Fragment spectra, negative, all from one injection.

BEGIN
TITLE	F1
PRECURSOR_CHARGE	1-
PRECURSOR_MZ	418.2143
(418.215;37) = C25H28N3O3- precursor
(293.130;6) = C18H17N2O2-
(289.156;100) = C16H21N2O3-
(257.166;38) = C16H21N2O-
(249.140;5) = C17H17N2-
(164.071;22) = C9H10NO2-
(152.071;5) = C8H10NO2-
(134.097;6)
(124.076;32)
(120.081;66)
(116.050;28)
(109.052;3)
(95.037;7)
END
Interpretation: Ion C25H28N3O3-, likely [M-H]- of C25H29N3O3; structure open. RT 192 s.

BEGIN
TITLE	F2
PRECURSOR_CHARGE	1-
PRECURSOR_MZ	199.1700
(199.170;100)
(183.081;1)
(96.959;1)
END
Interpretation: Tentative composition C12H23O2-. A better scan would help confirm this. RT 176 s.

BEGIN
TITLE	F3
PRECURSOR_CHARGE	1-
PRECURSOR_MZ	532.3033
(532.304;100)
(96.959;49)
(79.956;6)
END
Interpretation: Ion formula C27H47O8S-; adduct and structure open. What was isolated is the M+1 isotope of that ion. RT 187 s.

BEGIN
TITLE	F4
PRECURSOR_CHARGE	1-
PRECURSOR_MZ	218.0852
(218.086;100) = C9H16NO3S- precursor
(170.082;71) = C8H12NO3- loss of CH4S
(148.043;82) = C5H10NO2S- loss of C4H6O
(126.092;16)
(112.076;9)
END
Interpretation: [M-H]- of C9H17NO3S; best candidate, uncertain: Met-C4:0, CCCC(=O)NC(CCSC)C(=O)O. Class: Carboxylic acids and derivatives. RT 209 s.
Chance of each structure for C9H17NO3S [M-H]-: Met-C4:0, CCCC(=O)NC(CCSC)C(=O)O: 0.68 | something else: 0.32

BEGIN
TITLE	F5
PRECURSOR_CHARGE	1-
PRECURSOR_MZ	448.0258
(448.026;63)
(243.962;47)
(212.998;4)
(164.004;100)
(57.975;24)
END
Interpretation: [M-H]- of C16H14F3N3O5S2; a weak lead is Cc1c(OCC(F)(F)F)ccnc1CSc1nc2c(OS(=O)(=O)O)cccc2[nH]1 or something close to it. Class: Benzimidazoles. RT 173 s.
Chance of each structure for C16H14F3N3O5S2 [M-H]-: Cc1c(OCC(F)(F)F)ccnc1CSc1nc2c(OS(=O)(=O)O)cccc2[nH]1: 0.35 | Cc1c(OCC(F)(F)F)ccnc1CSc1nc2ccc(OS(=O)(=O)O)cc2[nH]1: 0.26 | something else: 0.39

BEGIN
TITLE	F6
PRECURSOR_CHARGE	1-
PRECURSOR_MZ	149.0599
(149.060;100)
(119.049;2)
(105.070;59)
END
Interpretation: Tentative composition C9H9O2-. May be an in-source fragment. RT 213 s.

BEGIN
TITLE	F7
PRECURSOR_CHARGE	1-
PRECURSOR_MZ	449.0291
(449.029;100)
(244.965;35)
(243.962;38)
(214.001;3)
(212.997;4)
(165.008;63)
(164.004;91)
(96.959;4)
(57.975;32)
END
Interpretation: [M-H]- of C16H14F3N3O5S2; a weak lead is Cc1c(OCC(F)(F)F)ccnc1CSc1nc2c(OS(=O)(=O)O)cccc2[nH]1 or something close to it. Class: Benzimidazoles. What was isolated is the M+1 isotope of that ion. RT 176 s.

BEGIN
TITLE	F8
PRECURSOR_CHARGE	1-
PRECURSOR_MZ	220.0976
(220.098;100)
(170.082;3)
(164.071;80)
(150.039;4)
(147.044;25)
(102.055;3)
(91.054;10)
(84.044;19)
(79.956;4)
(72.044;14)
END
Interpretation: Mass differences fit C5H7NO3 to 91.054. No confident formula. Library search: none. RT 209 s.

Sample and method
Species: Homo sapiens
MS platform: Thermo Q Exactive HF hybrid Orbitrap
Time: infancy
Clinical group: peanut allergic
Material: feces
Sample metadata: allergic infant: Allergic infant; chromatography: HILIC; SeQuant ZIC-pHILIC (150 x 2.1 mm,5um)
Title: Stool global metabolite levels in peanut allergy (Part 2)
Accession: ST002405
